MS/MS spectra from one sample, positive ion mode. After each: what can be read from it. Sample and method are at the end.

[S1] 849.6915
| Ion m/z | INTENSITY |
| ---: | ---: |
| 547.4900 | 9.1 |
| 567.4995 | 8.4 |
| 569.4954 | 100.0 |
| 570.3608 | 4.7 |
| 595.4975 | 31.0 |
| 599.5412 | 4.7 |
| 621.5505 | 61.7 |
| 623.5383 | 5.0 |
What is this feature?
Composition C53H94NaO6+; not identified further. This scan alone may not settle the call. Retention 26.8 min.

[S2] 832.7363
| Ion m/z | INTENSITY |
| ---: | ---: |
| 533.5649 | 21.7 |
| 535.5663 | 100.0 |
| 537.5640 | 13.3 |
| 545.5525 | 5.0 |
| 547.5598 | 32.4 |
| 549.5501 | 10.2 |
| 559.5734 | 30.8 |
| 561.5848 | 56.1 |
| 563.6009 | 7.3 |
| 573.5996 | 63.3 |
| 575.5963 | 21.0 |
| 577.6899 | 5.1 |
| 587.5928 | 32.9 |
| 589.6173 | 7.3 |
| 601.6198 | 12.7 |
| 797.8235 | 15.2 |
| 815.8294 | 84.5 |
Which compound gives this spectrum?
Composition C52H98NO6+; not identified further. This scan alone may not settle the call. Retention 27.1 min.

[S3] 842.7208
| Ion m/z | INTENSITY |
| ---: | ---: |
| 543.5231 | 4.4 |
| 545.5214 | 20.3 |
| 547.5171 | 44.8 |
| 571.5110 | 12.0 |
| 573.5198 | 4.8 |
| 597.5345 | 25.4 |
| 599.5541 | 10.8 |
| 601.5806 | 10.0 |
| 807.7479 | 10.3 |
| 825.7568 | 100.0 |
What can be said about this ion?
Composition C53H96NO6+; not identified further. This scan alone may not settle the call. Retention 26.4 min.

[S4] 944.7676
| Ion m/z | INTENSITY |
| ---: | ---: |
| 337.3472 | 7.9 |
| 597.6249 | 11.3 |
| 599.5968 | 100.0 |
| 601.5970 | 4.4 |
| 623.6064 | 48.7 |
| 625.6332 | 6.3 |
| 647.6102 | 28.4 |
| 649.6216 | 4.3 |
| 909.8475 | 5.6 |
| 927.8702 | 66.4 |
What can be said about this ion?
C61H102NO6+; most likely C61H98O6 as [M+NH4]+. No structure assigned. Retention 26.5 min.
Annotated peaks: 337.3472: C23H45O+; 599.5968: C38H79O4+; 647.6102: C46H79O+

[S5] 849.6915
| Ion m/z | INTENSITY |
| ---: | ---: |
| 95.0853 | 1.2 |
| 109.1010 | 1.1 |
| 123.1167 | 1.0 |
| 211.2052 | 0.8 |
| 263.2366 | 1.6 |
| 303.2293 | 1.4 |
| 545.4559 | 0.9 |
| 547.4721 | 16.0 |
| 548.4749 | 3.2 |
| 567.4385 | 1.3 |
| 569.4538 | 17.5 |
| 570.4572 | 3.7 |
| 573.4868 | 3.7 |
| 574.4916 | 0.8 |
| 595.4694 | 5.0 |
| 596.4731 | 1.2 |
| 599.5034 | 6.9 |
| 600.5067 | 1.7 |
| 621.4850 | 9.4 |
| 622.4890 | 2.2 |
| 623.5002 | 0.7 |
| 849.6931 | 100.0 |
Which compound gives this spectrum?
Best ion formula, uncertain: C53H94NaO6+. Retention 26.8 min.
Annotated peaks: 95.0853: C7H11+; 109.1010: C8H13+; 123.1167: C9H15+; 211.2052: C14H27O+; 263.2366: C18H31O+; 303.2293: C18H32NaO2+; 545.4559: C35H61O4+; 547.4721: C35H63O4+; 599.5034: C39H67O4+; 621.4850: C39H66NaO4+; 849.6931: C53H94NaO6+ precursor

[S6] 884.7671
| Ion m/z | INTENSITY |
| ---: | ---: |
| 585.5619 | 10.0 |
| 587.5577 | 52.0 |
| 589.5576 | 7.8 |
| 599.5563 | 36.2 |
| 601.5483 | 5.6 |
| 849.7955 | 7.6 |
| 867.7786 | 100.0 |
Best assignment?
Best ion formula, uncertain: C56H102NO6+. Some main peaks are unassigned, so the spectrum may be mixed. Retention 27.1 min.

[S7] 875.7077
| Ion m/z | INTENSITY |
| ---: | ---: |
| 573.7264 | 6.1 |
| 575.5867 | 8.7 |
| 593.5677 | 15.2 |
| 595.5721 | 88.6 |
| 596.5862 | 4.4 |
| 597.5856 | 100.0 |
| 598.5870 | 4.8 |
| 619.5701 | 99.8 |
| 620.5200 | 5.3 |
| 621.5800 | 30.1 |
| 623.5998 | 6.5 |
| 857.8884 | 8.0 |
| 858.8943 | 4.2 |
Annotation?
Composition C55H96NaO6+; not identified further. This scan alone may not settle the call. Retention 27.0 min.

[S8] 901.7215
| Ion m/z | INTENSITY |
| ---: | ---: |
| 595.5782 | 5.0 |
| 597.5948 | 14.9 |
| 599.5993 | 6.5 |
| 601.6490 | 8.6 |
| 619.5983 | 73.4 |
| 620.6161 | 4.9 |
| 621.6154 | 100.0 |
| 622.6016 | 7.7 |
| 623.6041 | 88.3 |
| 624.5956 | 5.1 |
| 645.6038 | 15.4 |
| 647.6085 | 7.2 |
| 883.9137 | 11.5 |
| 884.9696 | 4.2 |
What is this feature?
C57H98NaO6+; most likely C57H98O6 as [M+Na]+. No structure assigned. Likely class: Glycerolipids. This scan alone may not settle the call. Retention 27.1 min.
Annotated peaks: 621.6154: C41H81O3+; 645.6038: C39H81O6+

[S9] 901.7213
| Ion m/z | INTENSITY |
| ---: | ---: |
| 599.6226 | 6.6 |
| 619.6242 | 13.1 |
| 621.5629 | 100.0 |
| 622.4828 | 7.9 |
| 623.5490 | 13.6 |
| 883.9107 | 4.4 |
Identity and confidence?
Composition C57H98NaO6+; not identified further. This scan alone may not settle the call. Retention 26.9 min.

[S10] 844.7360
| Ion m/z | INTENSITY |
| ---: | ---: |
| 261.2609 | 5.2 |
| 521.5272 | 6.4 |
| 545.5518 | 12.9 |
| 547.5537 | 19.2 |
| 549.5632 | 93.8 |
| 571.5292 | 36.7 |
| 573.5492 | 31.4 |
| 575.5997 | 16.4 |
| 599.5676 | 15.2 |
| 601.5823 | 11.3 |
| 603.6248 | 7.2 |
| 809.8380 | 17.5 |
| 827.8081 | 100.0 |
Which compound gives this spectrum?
Best ion formula, uncertain: C53H98NO6+. Retention 27.0 min.

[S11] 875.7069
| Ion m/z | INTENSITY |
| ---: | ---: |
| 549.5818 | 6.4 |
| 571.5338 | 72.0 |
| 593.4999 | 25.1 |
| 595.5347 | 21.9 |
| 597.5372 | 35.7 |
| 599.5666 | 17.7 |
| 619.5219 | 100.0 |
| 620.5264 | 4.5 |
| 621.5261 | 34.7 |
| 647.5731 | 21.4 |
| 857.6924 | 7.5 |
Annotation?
Composition C55H96NaO6+; not identified further. This scan alone may not settle the call. Retention 27.1 min.

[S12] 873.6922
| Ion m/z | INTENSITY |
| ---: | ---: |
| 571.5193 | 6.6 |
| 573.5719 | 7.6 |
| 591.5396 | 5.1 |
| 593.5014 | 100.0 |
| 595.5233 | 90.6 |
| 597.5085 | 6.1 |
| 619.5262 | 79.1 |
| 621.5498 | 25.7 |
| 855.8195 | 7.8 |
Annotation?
C55H94NaO6+; most likely C55H94O6 as [M+Na]+. No structure assigned. Likely class: Glycerolipids. This scan alone may not settle the call. Retention 26.5 min.
Annotated peaks: 595.5233: C35H72NaO5+; 597.5085: C36H69O6+

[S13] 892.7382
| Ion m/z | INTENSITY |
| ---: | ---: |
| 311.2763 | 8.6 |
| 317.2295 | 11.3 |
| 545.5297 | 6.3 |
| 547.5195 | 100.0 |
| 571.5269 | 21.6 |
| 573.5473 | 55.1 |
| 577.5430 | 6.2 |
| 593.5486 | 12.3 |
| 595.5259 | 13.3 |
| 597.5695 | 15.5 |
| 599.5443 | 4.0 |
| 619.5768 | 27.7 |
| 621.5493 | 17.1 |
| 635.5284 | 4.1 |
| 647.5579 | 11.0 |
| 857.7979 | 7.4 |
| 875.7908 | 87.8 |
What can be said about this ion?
Best ion formula, uncertain: C57H98NO6+. Retention 26.4 min.

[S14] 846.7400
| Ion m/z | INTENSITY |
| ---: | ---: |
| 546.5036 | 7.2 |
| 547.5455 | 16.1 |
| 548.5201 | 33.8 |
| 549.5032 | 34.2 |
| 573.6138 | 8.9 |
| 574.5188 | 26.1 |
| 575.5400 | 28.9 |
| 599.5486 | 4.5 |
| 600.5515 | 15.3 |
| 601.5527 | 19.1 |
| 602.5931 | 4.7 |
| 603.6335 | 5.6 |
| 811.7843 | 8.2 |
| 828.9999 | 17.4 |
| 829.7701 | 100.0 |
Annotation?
Best ion formula, uncertain: C53H98NO6+. What was isolated is the M+2 isotope of that ion. Retention 26.8 min.

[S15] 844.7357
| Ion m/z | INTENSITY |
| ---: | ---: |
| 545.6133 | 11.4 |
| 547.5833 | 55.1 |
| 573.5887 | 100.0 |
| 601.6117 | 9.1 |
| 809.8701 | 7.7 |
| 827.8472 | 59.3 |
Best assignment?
Best ion formula, uncertain: C53H98NO6+. Retention 26.7 min.

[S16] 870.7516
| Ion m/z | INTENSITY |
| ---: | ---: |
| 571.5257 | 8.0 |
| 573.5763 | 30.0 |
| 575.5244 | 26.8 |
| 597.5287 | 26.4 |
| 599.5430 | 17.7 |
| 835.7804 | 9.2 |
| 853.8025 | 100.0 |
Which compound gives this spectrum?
Best ion formula, uncertain: C55H100NO6+. Retention 26.9 min.

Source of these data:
Mass spectrometer: LTQ Velos ETD
Study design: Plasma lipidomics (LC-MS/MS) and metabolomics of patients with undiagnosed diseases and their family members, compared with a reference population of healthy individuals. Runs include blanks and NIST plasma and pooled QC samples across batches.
Method: LC-MS/MS lipidomics, positive mode
Run type: pooled QC
Data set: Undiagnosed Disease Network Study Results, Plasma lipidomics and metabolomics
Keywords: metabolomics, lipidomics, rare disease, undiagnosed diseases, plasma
